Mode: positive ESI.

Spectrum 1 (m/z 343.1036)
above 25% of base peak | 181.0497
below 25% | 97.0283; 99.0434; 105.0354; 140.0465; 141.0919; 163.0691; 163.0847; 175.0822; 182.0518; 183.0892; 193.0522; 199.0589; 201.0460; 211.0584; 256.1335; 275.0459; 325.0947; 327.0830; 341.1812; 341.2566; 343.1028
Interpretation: Tentative composition C15H19O9+. Estimated probability 0.80. tR 3.0 min.
Annotated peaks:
  343.1028 = C15H19O9+ precursor
  325.0947 = C15H17O8+ (loss of H2O)
  199.0589 = C9H11O5+ (loss of C6H8O4)
  181.0497 = C9H9O4+ (loss of C6H10O5)
  141.0919 = C8H13O2+
  97.0283 = C5H5O2+

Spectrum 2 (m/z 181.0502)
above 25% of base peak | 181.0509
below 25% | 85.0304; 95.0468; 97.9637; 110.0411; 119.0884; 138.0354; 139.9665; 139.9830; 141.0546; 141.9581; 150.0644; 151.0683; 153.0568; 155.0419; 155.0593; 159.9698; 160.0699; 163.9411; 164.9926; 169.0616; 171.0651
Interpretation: Tentative composition C9H9O4+. This scan alone may not settle the call. tR 3.0 min.

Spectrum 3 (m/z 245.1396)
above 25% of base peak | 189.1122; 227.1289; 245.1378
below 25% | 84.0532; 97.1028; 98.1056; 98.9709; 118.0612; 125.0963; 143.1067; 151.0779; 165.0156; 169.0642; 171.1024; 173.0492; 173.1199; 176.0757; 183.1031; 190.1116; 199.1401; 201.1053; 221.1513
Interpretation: Tentative composition C12H21O5+. This scan alone may not settle the call. tR 3.0 min.

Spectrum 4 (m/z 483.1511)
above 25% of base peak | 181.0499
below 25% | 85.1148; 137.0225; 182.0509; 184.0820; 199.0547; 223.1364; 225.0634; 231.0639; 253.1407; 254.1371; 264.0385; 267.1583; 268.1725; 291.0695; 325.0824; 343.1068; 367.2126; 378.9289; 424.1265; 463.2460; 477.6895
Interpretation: Likely formula C22H26O12 ([M+H]+, ion C22H27O12+). Likely class: Tannins. This scan alone may not settle the call. Estimated probability 0.90. tR 3.0 min.
Annotated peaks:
  291.0695 = C11H15O9+ (loss of C11H12O3)
  267.1583 = C15H23O4+
  253.1407 = C14H21O4+
  231.0639 = C13H11O4+
  181.0499 = C9H9O4+
  137.0225 = C7H5O3+
Ranked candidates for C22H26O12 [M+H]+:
  4-Hydroxy-2-methoxyphenol 1-O-(6-O-syringoyl)glucoside, COc1cc(O)ccc1OC1OC(COC(=O)c2cc(OC)c(O)c(OC)c2)C(O)C(O)C1O 16%
  COc1cc(OC2OC(COC(=O)c3cc(OC)c(O)c(OC)c3)C(O)C(O)C2O)ccc1O 9%
  other 75%

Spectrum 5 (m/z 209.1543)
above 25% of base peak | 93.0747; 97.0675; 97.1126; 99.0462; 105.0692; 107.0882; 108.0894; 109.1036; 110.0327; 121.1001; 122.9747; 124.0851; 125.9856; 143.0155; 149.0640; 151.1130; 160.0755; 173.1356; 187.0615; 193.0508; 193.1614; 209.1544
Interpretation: Ion formula C13H21O2+; adduct and structure open. This scan alone may not settle the call. Much of the strong signal is not assigned to this ion. tR 3.0 min.

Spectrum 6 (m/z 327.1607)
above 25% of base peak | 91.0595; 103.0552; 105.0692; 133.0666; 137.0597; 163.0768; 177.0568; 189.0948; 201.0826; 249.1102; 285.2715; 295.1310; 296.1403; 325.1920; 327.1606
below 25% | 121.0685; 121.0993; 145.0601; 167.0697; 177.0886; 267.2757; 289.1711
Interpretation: Tentative composition C20H23O4+. Much of the strong signal is not assigned to this ion. tR 3.0 min.

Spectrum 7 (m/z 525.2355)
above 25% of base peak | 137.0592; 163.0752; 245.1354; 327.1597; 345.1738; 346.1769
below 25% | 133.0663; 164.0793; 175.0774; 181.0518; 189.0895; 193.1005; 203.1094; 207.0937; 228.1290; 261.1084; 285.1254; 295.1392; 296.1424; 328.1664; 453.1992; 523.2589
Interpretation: Tentative composition C26H37O11+. Estimated probability 0.57. tR 3.0 min.
Annotated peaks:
  345.1738 = C13H29O10+ (loss of C13H8O)
  327.1597 = C20H23O4+ (loss of C6H14O7)
  295.1392 = C12H23O8+
  285.1254 = C21H17O+
  245.1354 = C12H21O5+
  193.1005 = C15H13+
  189.0895 = C12H13O2+
  163.0752 = C10H11O2+
  137.0592 = C8H9O2+
  133.0663 = C9H9O+
Ranked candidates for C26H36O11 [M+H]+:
  Secoisolariciresinol monoglucoside, COc1cc(CC(CO)C(COC2OC(CO)C(O)C(O)C2O)Cc2ccc(O)c(OC)c2)ccc1O 37%
  COc1cc(CC(CO)C(CO)Cc2ccc(OC3OC(CO)C(O)C(O)C3O)c(OC)c2)ccc1O 8%
  other 55%

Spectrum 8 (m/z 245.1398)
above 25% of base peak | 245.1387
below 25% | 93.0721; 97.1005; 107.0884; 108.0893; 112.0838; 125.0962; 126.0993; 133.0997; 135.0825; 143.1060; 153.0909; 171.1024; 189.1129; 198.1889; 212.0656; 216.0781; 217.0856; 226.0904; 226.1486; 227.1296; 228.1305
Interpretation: Tentative composition C12H21O5+. Estimated probability 0.80. tR 3.1 min.
Annotated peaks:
  245.1387 = C12H21O5+ precursor
  227.1296 = C12H19O4+ (loss of H2O)
  189.1129 = C9H17O4+ (loss of C3H4O)
  171.1024 = C9H15O3+ (loss of C3H6O2)
  153.0909 = C9H13O2+ (loss of C3H8O3)
  143.1060 = C8H15O2+ (loss of C4H6O3)
  133.0997 = C10H13+ (loss of C2H8O5)
  125.0962 = C8H13O+ (loss of C4H8O4)
  97.1005 = C7H13+ (loss of C5H8O5)

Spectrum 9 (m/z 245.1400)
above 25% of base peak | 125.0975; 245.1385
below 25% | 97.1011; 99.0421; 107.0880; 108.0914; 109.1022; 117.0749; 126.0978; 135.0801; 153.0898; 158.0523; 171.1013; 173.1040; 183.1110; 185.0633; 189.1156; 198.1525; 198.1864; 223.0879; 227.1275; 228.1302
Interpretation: Ion formula C12H21O5+; adduct and structure open. Estimated probability 0.96. tR 3.1 min.
Annotated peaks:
  245.1385 = C12H21O5+ precursor
  227.1275 = C12H19O4+ (loss of H2O)
  171.1013 = C9H15O3+ (loss of C3H6O2)
  153.0898 = C9H13O2+ (loss of C3H8O3)
  135.0801 = C9H11O+ (loss of C3H10O4)
  125.0975 = C8H13O+ (loss of C4H8O4)
  109.1022 = C8H13+ (loss of C4H8O5)
  99.0421 = C5H7O2+ (loss of C7H14O3)
  97.1011 = C7H13+ (loss of C5H8O5)

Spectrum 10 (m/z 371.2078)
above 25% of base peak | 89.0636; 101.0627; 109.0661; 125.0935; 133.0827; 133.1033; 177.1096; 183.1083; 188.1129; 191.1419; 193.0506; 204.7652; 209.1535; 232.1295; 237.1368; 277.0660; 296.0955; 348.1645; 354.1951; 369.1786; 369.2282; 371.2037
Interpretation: Tentative composition C19H31O7+. This scan alone may not settle the call. Much of the strong signal is not assigned to this ion. tR 3.1 min.

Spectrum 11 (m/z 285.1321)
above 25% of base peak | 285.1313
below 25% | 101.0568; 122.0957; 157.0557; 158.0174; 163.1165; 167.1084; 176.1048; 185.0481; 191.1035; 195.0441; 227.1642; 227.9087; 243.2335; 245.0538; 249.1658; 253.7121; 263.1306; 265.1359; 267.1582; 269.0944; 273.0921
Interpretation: Tentative composition C12H22NaO6+. Another ion of the same compound would help confirm this. tR 3.1 min.

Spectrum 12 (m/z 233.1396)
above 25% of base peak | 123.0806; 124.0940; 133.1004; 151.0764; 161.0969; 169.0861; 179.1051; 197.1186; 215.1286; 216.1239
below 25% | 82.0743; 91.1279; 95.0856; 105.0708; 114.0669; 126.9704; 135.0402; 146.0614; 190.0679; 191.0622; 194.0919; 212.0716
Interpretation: Tentative composition C11H21O5+. This scan alone may not settle the call. Estimated probability 0.58. tR 3.1 min.
Annotated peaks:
  215.1286 = C11H19O4+ (loss of H2O)
  197.1186 = C11H17O3+ (loss of 2 H2O)
  179.1051 = C11H15O2+ (loss of 3 H2O)
  169.0861 = C9H13O3+ (loss of C2H8O2)
  161.0969 = C11H13O+ (loss of H8O4)
  151.0764 = C9H11O2+ (loss of C2H10O3)
  133.1004 = C10H13+ (loss of CH8O5)
  123.0806 = C8H11O+ (loss of C3H10O4)
  105.0708 = C8H9+ (loss of C3H12O5)
  95.0856 = C7H11+ (loss of C4H10O5)

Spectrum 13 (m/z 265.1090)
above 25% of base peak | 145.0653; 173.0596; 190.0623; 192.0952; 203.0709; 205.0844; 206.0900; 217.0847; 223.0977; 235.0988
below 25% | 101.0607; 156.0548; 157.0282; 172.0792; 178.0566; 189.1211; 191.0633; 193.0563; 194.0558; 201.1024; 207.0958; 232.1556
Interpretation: Tentative composition C14H17O5+. Estimated probability 0.57. tR 3.1 min.
Annotated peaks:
  235.0988 = C13H15O4+ (loss of CH2O)
  223.0977 = C12H15O4+ (loss of C2H2O)
  217.0847 = C13H13O3+ (loss of CH4O2)
  205.0844 = C12H13O3+ (loss of C2H4O2)
  203.0709 = C12H11O3+ (loss of C2H6O2)
  173.0596 = C11H9O2+ (loss of C3H8O3)
  145.0653 = C10H9O+ (loss of C4H8O4)
  101.0607 = C5H9O2+ (loss of C9H8O3)

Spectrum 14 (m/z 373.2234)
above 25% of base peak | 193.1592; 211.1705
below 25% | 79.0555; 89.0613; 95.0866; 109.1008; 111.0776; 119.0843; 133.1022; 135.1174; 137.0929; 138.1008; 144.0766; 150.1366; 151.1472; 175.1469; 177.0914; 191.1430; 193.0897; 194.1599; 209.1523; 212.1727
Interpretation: [M+H]+ of C19H32O7; a weak lead is CC1=C(CCC(C)OC2OC(CO)C(O)C(O)C2O)C(C)(C)CC(=O)C1 or something close to it. Likely class: Fatty Acyls. Estimated probability 0.53. tR 3.1 min.
Annotated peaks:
  211.1705 = C13H23O2+ (loss of C6H10O5)
  209.1523 = C13H21O2+ (loss of C6H12O5)
  193.1592 = C13H21O+ (loss of C6H12O6)
  191.1430 = C13H19O+ (loss of C6H14O6)
  177.0914 = C11H13O2+ (loss of C8H20O5)
  175.1469 = C13H19+ (loss of C6H14O7)
  151.1472 = C11H19+
  135.1174 = C10H15+
  133.1022 = C10H13+
  119.0843 = C9H11+
  109.1008 = C8H13+
  95.0866 = C7H11+
  89.0613 = C4H9O2+
  79.0555 = C6H7+
Ranked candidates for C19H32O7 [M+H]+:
  CC1=C(CCC(C)OC2OC(CO)C(O)C(O)C2O)C(C)(C)CC(=O)C1 53%
  other 47%

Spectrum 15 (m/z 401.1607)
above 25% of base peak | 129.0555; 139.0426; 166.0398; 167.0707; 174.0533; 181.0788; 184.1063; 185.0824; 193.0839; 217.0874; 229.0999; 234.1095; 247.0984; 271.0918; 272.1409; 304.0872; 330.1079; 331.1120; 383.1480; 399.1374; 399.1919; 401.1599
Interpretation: Tentative composition C22H25O7+. Much of the strong signal is not assigned to this ion. tR 3.1 min.

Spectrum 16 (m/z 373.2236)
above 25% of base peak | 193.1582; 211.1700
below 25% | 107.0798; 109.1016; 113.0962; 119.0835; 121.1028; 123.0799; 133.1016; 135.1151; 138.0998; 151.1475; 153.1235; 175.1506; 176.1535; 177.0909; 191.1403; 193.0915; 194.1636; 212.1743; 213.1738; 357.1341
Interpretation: [M+H]+ of C19H32O7; a weak lead is CC1=C(CCC(C)OC2OC(CO)C(O)C(O)C2O)C(C)(C)CC(=O)C1 or something close to it. Likely class: Fatty Acyls. Estimated probability 0.53. tR 3.2 min.
Annotated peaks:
  211.1700 = C13H23O2+ (loss of C6H10O5)
  193.1582 = C13H21O+ (loss of C6H12O6)
  177.0909 = C11H13O2+ (loss of C8H20O5)
  151.1475 = C11H19+
  135.1151 = C10H15+
  133.1016 = C10H13+
  123.0799 = C8H11O+
  121.1028 = C9H13+
  119.0835 = C9H11+
  113.0962 = C7H13O+
  109.1016 = C8H13+
Ranked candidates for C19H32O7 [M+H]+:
  CC1=C(CCC(C)OC2OC(CO)C(O)C(O)C2O)C(C)(C)CC(=O)C1 53%
  other 47%

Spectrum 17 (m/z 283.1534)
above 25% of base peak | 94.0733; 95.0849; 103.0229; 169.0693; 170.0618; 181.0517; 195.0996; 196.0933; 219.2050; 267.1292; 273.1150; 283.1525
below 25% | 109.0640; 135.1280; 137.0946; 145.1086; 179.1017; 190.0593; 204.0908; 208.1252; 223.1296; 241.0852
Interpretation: Tentative composition C15H23O5+. Another ion of the same compound would help confirm this. Much of the strong signal is not assigned to this ion. tR 3.2 min.

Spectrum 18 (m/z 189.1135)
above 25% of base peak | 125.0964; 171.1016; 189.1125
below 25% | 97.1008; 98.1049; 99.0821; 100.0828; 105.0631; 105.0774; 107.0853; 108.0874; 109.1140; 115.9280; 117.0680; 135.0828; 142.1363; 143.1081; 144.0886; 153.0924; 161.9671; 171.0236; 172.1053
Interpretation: Tentatively Azelaic acid, O=C(O)CCCCCCCC(=O)O (C9H16O4, [M+H]+). Likely class: Fatty Acyls. Estimated probability 0.68. tR 3.2 min.
Annotated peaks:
  189.1125 = C9H17O4+ precursor
  171.1016 = C9H15O3+ (loss of H2O)
  143.1081 = C8H15O2+ (loss of CH2O2)
  125.0964 = C8H13O+ (loss of CH2O2 + H2O)
  107.0853 = C8H11+ (loss of CH6O4)
  99.0821 = C6H11O+ (loss of C3H6O3)
  97.1008 = C7H13+ (loss of C2H4O4)
Ranked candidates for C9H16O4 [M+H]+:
  Azelaic acid, O=C(O)CCCCCCCC(=O)O 68%
  other 32%

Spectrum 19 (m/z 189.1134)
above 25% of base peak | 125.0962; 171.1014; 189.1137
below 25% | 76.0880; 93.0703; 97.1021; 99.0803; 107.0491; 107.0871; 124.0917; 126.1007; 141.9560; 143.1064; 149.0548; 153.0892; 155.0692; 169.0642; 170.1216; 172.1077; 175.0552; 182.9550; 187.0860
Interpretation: Likely formula C9H16O4 ([M+H]+, ion C9H17O4+). Estimated probability 0.90. tR 3.2 min.
Annotated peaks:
  189.1137 = C9H17O4+ precursor
  171.1014 = C9H15O3+ (loss of H2O)
  155.0692 = C8H11O3+ (loss of CH6O)
  153.0892 = C9H13O2+ (loss of 2 H2O)
  143.1064 = C8H15O2+ (loss of CH2O2)
  125.0962 = C8H13O+ (loss of CH2O2 + H2O)
  107.0871 = C8H11+ (loss of CH6O4)
  107.0491 = C7H7O+ (loss of C2H10O3)
  99.0803 = C6H11O+ (loss of C3H6O3)
  97.1021 = C7H13+ (loss of C2H4O4)
  93.0703 = C7H9+ (loss of C2H8O4)
Ranked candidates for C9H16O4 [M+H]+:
  Azelaic acid, O=C(O)CCCCCCCC(=O)O 32%
  other 68%

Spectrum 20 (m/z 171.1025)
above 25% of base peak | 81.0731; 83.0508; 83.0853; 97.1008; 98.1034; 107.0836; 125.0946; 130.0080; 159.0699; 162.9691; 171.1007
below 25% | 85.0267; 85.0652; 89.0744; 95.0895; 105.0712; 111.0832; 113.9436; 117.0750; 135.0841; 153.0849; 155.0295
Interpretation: Tentative composition C9H15O3+. Estimated probability 0.84. tR 3.2 min.
Annotated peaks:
  171.1007 = C9H15O3+ precursor
  125.0946 = C8H13O+ (loss of CH2O2)
  107.0836 = C8H11+ (loss of CH2O2 + H2O)
  105.0712 = C8H9+ (loss of CH6O3)
  97.1008 = C7H13+ (loss of C2H2O3)
  85.0652 = C5H9O+ (loss of C4H6O2)
  85.0267 = C4H5O2+ (loss of C5H10O)
  83.0853 = C6H11+ (loss of C3H4O3)
  83.0508 = C5H7O+ (loss of C4H8O2)

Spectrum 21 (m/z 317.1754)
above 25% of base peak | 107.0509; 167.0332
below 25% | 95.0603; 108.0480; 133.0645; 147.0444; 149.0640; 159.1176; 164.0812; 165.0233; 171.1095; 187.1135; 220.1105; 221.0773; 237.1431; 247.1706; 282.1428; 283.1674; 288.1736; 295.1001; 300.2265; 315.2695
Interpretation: Tentative composition C19H25O4+. This scan alone may not settle the call. tR 3.2 min.

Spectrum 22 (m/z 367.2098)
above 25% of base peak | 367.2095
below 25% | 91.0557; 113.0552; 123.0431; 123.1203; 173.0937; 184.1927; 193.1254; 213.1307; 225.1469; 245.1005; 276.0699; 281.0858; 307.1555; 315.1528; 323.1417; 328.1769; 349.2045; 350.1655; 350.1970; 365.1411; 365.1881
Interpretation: Tentative composition C18H32NaO6+. Another ion of the same compound would help confirm this. tR 3.3 min.

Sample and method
Organism or sample type: Homo sapiens
MS platform: maXis
Extract: ethanol-water (1:1)
Method: maXis Impact, ESI positive
Time: 4 months after first collection (Time2)
Material: phone surface swab
Dataset: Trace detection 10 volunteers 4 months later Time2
